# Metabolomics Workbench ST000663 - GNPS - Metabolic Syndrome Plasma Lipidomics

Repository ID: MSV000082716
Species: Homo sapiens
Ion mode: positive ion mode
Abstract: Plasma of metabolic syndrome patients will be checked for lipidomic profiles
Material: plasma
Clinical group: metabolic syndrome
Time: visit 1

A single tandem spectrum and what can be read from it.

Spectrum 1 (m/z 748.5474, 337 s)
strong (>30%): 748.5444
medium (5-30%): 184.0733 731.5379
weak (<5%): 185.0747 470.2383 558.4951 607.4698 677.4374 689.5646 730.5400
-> Likely formula C40H78NO9P ([M+H]+, ion C40H79NO9P+). Class: Glycerophospholipids. Estimated probability 0.81.
Peak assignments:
  184.0733 C5H15NO4P+
  607.4698 C33H68O7P+ loss of C7H11NO2
  730.5400 C40H77NO8P+ loss of H2O
  748.5444 precursor
